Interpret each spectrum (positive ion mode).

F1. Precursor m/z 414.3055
101.0594 [1.00] [C5H9O2+]
159.1010 [0.25] [C8H15O3+]
83.0487 [0.22] [C5H7O+]
217.1429 [0.08] [C11H21O4+ (loss of C8H23NO4)]
141.0891 [0.08]
117.0537 [0.08] [C5H9O3+]
97.0640 [0.05] [C6H9O+]
214.1043 [0.05]
208.1440 [0.05]
68.9863 [0.05]
Call: Tentative composition C19H44NO8+. It comes off at 8.8 min.

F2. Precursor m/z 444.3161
101.0593 [1.00] [C5H9O2+]
83.0488 [0.21] [C5H7O+]
159.1012 [0.20] [C8H15O3+]
59.0488 [0.06] [C3H7O+]
141.0909 [0.06] [C8H13O2+]
117.0906 [0.05] [C6H13O2+]
73.0644 [0.05] [C4H9O+]
217.1428 [0.05] [C11H21O4+]
117.0541 [0.05] [C5H9O3+]
115.0750 [0.04] [C6H11O2+]
Call: C20H46NO9+; most likely C20H42O9 as [M+NH4]+. No structure assigned. Class: Organooxygen compounds. It comes off at 9.5 min.

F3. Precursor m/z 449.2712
431.2609 [1.00] [C20H40NaO8+ (loss of H2O)]
449.2714 [0.82] [C20H42NaO9+ (precursor)]
432.2643 [0.21]
Call: C20H42NaO9+; most likely C20H42O9 as [M+Na]+. No structure assigned. Another ion of the same compound would help confirm this. It comes off at 9.9 min.

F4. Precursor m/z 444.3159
101.0593 [1.00] [C5H9O2+]
83.0488 [0.22] [C5H7O+]
159.1014 [0.20] [C8H15O3+]
59.0489 [0.06] [C3H7O+]
141.0906 [0.06] [C8H13O2+]
73.0644 [0.06] [C4H9O+]
217.1428 [0.05] [C11H21O4+]
117.0910 [0.05] [C6H13O2+]
115.0750 [0.04] [C6H11O2+]
117.0545 [0.04] [C5H9O3+]
Call: C20H46NO9+; most likely C20H42O9 as [M+NH4]+. No structure assigned. Class: Organooxygen compounds. It comes off at 10.1 min.

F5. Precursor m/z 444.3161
101.0593 [1.00] [C5H9O2+]
83.0488 [0.19] [C5H7O+]
159.1013 [0.18] [C8H15O3+]
59.0489 [0.07] [C3H7O+]
117.0908 [0.05] [C6H13O2+]
73.0645 [0.05] [C4H9O+]
217.1429 [0.05] [C11H21O4+]
141.0907 [0.05] [C8H13O2+]
115.0749 [0.05] [C6H11O2+]
117.0544 [0.04] [C5H9O3+]
Call: C20H46NO9+; most likely C20H42O9 as [M+NH4]+. No structure assigned. Class: Organooxygen compounds. It comes off at 9.6 min.

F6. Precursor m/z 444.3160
101.0594 [1.00] [C5H9O2+]
83.0488 [0.22] [C5H7O+]
159.1014 [0.19] [C8H15O3+]
59.0489 [0.07] [C3H7O+]
141.0907 [0.06] [C8H13O2+]
217.1429 [0.06] [C11H21O4+]
117.0907 [0.05] [C6H13O2+]
117.0543 [0.05] [C5H9O3+]
73.0644 [0.05] [C4H9O+]
115.0750 [0.05] [C6H11O2+]
Call: C20H46NO9+; most likely C20H42O9 as [M+NH4]+. No structure assigned. It comes off at 9.7 min.

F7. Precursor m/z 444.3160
101.0592 [1.00] [C5H9O2+]
83.0487 [0.20] [C5H7O+]
159.1012 [0.19] [C8H15O3+]
59.0488 [0.07] [C3H7O+]
141.0904 [0.06] [C8H13O2+]
117.0908 [0.05] [C6H13O2+]
117.0543 [0.05] [C5H9O3+]
73.0645 [0.05] [C4H9O+]
115.0746 [0.05] [C6H11O2+]
217.1420 [0.04] [C11H21O4+]
Call: C20H46NO9+; most likely C20H42O9 as [M+NH4]+. No structure assigned. It comes off at 9.5 min.

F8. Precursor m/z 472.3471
101.0592 [1.00] [C5H9O2+]
83.0487 [0.19] [C5H7O+]
159.1011 [0.18] [C8H15O3+]
59.0488 [0.07] [C3H7O+]
117.0906 [0.06] [C6H13O2+]
217.1428 [0.06] [C11H21O4+]
73.0643 [0.05] [C4H9O+]
141.0907 [0.04] [C8H13O2+]
115.0752 [0.04] [C6H11O2+]
117.0545 [0.04] [C5H9O3+]
Call: Tentative composition C22H50NO9+. It comes off at 9.8 min.

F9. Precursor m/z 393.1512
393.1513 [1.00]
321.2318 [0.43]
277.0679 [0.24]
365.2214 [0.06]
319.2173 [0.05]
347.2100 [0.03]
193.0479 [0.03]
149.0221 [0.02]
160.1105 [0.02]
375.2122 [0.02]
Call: Tentative composition C18H26NaO8+. This scan alone may not settle the call. It comes off at 10.3 min.

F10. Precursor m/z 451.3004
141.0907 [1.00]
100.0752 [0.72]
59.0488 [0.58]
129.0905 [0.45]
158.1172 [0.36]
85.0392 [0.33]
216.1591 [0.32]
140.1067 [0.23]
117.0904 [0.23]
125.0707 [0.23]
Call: Low-mass fragments fit 158.1172 C8H16NO2+, 141.0907 C8H13O2+, 140.1067 C8H14NO+, 129.0905 C7H13O2+, 125.0707 C6H9N2O+, 117.0904 C6H13O2+, 100.0752 C5H10NO+, 85.0392 C3H5N2O+, 59.0488 C3H7O+. Tentative formulas, best first: C21H43N2O8+ (score 0.47, explains 95%). It comes off at 9.2 min.

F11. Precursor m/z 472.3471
101.0594 [1.00] [C5H9O2+]
83.0488 [0.20] [C5H7O+]
159.1012 [0.19] [C8H15O3+]
117.0911 [0.07] [C6H13O2+]
59.0490 [0.07] [C3H7O+]
217.1421 [0.06] [C11H21O4+]
73.0643 [0.05] [C4H9O+]
141.0903 [0.05] [C8H13O2+]
117.0539 [0.05] [C5H9O3+]
115.0745 [0.04] [C6H11O2+]
Call: Tentative composition C22H50NO9+. It comes off at 9.9 min.

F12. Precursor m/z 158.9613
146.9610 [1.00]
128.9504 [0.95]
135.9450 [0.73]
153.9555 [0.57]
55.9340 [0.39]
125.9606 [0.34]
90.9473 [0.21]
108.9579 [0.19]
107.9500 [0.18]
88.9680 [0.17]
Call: Reads as inorganic or metal-containing ion. It comes off at 9.0 min.

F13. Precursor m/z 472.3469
101.0592 [1.00] [C5H9O2+]
159.1012 [0.20] [C8H15O3+]
83.0487 [0.19] [C5H7O+]
117.0904 [0.06] [C6H13O2+]
115.0746 [0.06] [C6H11O2+]
217.1412 [0.06]
141.0906 [0.06] [C8H13O2+]
59.0486 [0.05] [C3H7O+]
71.0485 [0.04] [C4H7O+]
73.0641 [0.04] [C4H9O+]
Call: Tentative composition C22H50NO9+. It comes off at 9.9 min.

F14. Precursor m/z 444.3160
101.0593 [1.00] [C5H9O2+]
83.0488 [0.20] [C5H7O+]
159.1013 [0.19] [C8H15O3+]
371.2401 [0.10]
59.0489 [0.07] [C3H7O+]
73.0644 [0.05] [C4H9O+]
117.0543 [0.05] [C5H9O3+]
217.1428 [0.05] [C11H21O4+]
141.0907 [0.05] [C8H13O2+]
117.0908 [0.05] [C6H13O2+]
Call: C20H46NO9+; most likely C20H42O9 as [M+NH4]+. No structure assigned. Class: Organooxygen compounds. It comes off at 9.8 min.

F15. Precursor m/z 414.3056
101.0594 [1.00] [C5H9O2+]
159.1013 [0.22] [C8H15O3+]
83.0487 [0.15] [C5H7O+]
59.0490 [0.07] [C3H7O+]
217.1432 [0.07] [C11H21O4+ (loss of C8H23NO4)]
117.0544 [0.06] [C5H9O3+]
115.0749 [0.06] [C6H11O2+]
141.0910 [0.05] [C8H13O2+]
73.0646 [0.05] [C4H9O+]
97.0645 [0.04]
Call: Tentative composition C19H44NO8+. It comes off at 8.7 min.

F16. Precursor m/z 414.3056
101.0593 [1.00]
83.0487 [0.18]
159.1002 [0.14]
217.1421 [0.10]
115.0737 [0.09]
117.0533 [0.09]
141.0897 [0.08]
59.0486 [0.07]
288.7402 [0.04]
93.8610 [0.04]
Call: Low-mass fragments fit 101.0593 C5H9O2+, 83.0487 C5H7O+, 59.0486 C3H7O+. It comes off at 8.8 min.

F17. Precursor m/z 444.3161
101.0594 [1.00] [C5H9O2+]
83.0489 [0.23] [C5H7O+]
159.1014 [0.20] [C8H15O3+]
59.0488 [0.07] [C3H7O+]
141.0909 [0.06] [C8H13O2+]
217.1430 [0.06] [C11H21O4+]
117.0908 [0.05] [C6H13O2+]
115.0751 [0.05] [C6H11O2+]
73.0646 [0.05] [C4H9O+]
117.0542 [0.05] [C5H9O3+]
Call: C20H46NO9+; most likely C20H42O9 as [M+NH4]+. No structure assigned. It comes off at 9.9 min.

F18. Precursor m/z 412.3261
59.0488 [1.00] [C3H7O+]
117.0907 [0.65] [C6H13O2+]
330.1956 [0.18]
115.0743 [0.13] [C6H11O2+]
396.8946 [0.10]
280.7824 [0.08]
80.8786 [0.08]
61.0902 [0.07]
57.0334 [0.07] [C3H5O+]
88.9525 [0.07]
Call: C20H46NO7+; most likely C20H42O7 as [M+NH4]+. No structure assigned. This scan alone may not settle the call. It comes off at 10.2 min.
Chance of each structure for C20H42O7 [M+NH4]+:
- CCOC(C)COC(C)COC(C)COC(C)COC(C)COC(C)CO: 0.25
- CCOCC(C)OCC(C)OCC(C)OCC(C)OCC(C)OCC(C)O: 0.25
- none of these: 0.50

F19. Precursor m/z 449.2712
431.2610 [1.00] [C20H40NaO8+ (loss of H2O)]
449.2715 [0.79] [C20H42NaO9+ (precursor)]
432.2644 [0.20]
Call: C20H42NaO9+; most likely C20H42O9 as [M+Na]+. No structure assigned. Another ion of the same compound would help confirm this. It comes off at 10.0 min.

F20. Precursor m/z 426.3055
101.0594 [1.00] [C5H9O2+]
83.0488 [0.19] [C5H7O+]
159.1014 [0.15] [C8H15O3+]
59.0488 [0.07] [C3H7O+]
73.0645 [0.06] [C4H9O+]
117.0908 [0.06] [C6H13O2+]
115.0749 [0.05] [C6H11O2+]
141.0905 [0.04] [C8H13O2+]
71.0488 [0.04]
117.0542 [0.03]
Call: C20H44NO8+; most likely C20H40O8 as [M+NH4]+. No structure assigned. It comes off at 10.0 min.

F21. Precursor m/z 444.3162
101.0593 [1.00] [C5H9O2+]
83.0487 [0.21] [C5H7O+]
159.1013 [0.19] [C8H15O3+]
141.0907 [0.07] [C8H13O2+]
59.0488 [0.07] [C3H7O+]
217.1430 [0.06] [C11H21O4+]
73.0645 [0.06] [C4H9O+]
115.0750 [0.05] [C6H11O2+]
117.0546 [0.05] [C5H9O3+]
117.0906 [0.05] [C6H13O2+]
Call: C20H46NO9+; most likely C20H42O9 as [M+NH4]+. No structure assigned. Class: Organooxygen compounds. It comes off at 10.3 min.

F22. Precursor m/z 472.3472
101.0593 [1.00] [C5H9O2+]
83.0488 [0.20] [C5H7O+]
159.1012 [0.17] [C8H15O3+]
59.0488 [0.08] [C3H7O+]
217.1423 [0.07] [C11H21O4+]
117.0906 [0.07] [C6H13O2+]
73.0644 [0.06] [C4H9O+]
117.0541 [0.06] [C5H9O3+]
115.0744 [0.05] [C6H11O2+]
202.1057 [0.05]
Call: Tentative composition C22H50NO9+. It comes off at 9.5 min.

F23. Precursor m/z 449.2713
431.2610 [1.00] [C20H40NaO8+ (loss of H2O)]
449.2715 [0.81] [C20H42NaO9+ (precursor)]
432.2644 [0.22]
Call: C20H42NaO9+; most likely C20H42O9 as [M+Na]+. No structure assigned. Class: Organooxygen compounds. Another ion of the same compound would help confirm this. It comes off at 9.7 min.

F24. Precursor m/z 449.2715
431.2613 [1.00] [C20H40NaO8+ (loss of H2O)]
449.2717 [0.84] [C20H42NaO9+ (precursor)]
432.2646 [0.22]
Call: C20H42NaO9+; most likely C20H42O9 as [M+Na]+. No structure assigned. Another ion of the same compound would help confirm this. It comes off at 9.6 min.

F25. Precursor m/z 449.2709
431.2607 [1.00] [C20H40NaO8+ (loss of H2O)]
449.2712 [0.85] [C20H42NaO9+ (precursor)]
432.2642 [0.20]
Call: C20H42NaO9+; most likely C20H42O9 as [M+Na]+. No structure assigned. Another ion of the same compound would help confirm this. It comes off at 10.2 min.

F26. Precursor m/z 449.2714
431.2609 [1.00] [C20H40NaO8+ (loss of H2O)]
449.2714 [0.81] [C20H42NaO9+ (precursor)]
432.2643 [0.21]
Call: C20H42NaO9+; most likely C20H42O9 as [M+Na]+. No structure assigned. Class: Organooxygen compounds. Another ion of the same compound would help confirm this. It comes off at 9.9 min.

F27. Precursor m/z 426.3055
101.0593 [1.00] [C5H9O2+]
83.0488 [0.19] [C5H7O+]
159.1012 [0.14] [C8H15O3+]
59.0488 [0.06] [C3H7O+]
117.0907 [0.05] [C6H13O2+]
71.0487 [0.05] [C4H7O+]
141.0906 [0.05] [C8H13O2+]
73.0644 [0.04]
115.0749 [0.04]
55.0539 [0.03]
Call: C20H44NO8+; most likely C20H40O8 as [M+NH4]+. No structure assigned. It comes off at 9.8 min.

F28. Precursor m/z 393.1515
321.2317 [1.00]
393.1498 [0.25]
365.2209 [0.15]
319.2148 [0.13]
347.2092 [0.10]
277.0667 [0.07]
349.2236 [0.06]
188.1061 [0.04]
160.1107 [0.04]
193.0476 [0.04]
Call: Tentative composition C18H26NaO8+. This scan alone may not settle the call. It comes off at 10.3 min.

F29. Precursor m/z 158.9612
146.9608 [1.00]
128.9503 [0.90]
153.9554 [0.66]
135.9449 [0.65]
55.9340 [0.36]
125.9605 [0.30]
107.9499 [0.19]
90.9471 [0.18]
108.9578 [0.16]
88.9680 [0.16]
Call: Reads as inorganic or metal-containing ion. It comes off at 9.1 min.

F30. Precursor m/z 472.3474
101.0593 [1.00] [C5H9O2+]
159.1013 [0.21] [C8H15O3+]
83.0488 [0.20] [C5H7O+]
59.0488 [0.07] [C3H7O+]
117.0905 [0.06] [C6H13O2+]
141.0905 [0.06] [C8H13O2+]
73.0644 [0.05] [C4H9O+]
217.1428 [0.05] [C11H21O4+]
202.1068 [0.05] [C9H16NO4+]
115.0752 [0.05] [C6H11O2+]
Call: Tentative composition C22H50NO9+. It comes off at 9.6 min.

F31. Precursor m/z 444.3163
101.0594 [1.00] [C5H9O2+]
83.0488 [0.22] [C5H7O+]
159.1015 [0.20] [C8H15O3+]
59.0489 [0.07] [C3H7O+]
115.0750 [0.05] [C6H11O2+]
217.1428 [0.05] [C11H21O4+]
141.0907 [0.05] [C8H13O2+]
117.0906 [0.05] [C6H13O2+]
73.0645 [0.04] [C4H9O+]
117.0545 [0.04]
Call: C20H46NO9+; most likely C20H42O9 as [M+NH4]+. No structure assigned. It comes off at 10.0 min.

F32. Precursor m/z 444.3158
101.0593 [1.00] [C5H9O2+]
159.1013 [0.22] [C8H15O3+]
83.0488 [0.21] [C5H7O+]
59.0488 [0.07] [C3H7O+]
217.1437 [0.06] [C11H21O4+]
141.0906 [0.06] [C8H13O2+]
73.0646 [0.06] [C4H9O+]
117.0907 [0.06] [C6H13O2+]
115.0749 [0.05] [C6H11O2+]
117.0543 [0.04] [C5H9O3+]
Call: C20H46NO9+; most likely C20H42O9 as [M+NH4]+. No structure assigned. It comes off at 10.1 min.

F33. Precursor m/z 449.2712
431.2610 [1.00] [C20H40NaO8+ (loss of H2O)]
449.2715 [0.81] [C20H42NaO9+ (precursor)]
432.2645 [0.22]
Call: C20H42NaO9+; most likely C20H42O9 as [M+Na]+. No structure assigned. Another ion of the same compound would help confirm this. It comes off at 9.7 min.

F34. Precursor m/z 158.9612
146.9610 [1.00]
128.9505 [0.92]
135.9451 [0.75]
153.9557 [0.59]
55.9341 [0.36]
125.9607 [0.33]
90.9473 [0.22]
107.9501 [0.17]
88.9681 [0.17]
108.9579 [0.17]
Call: Reads as inorganic or metal-containing ion. It comes off at 8.8 min.

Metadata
Source given for the study: environmental samples
Mass spectrometer: Q Exactive
Preparation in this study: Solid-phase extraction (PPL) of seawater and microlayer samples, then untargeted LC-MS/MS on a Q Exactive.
This injection: setting: seaspray mesocosm; extract: solid-phase extraction (PPL); material: filter
Title: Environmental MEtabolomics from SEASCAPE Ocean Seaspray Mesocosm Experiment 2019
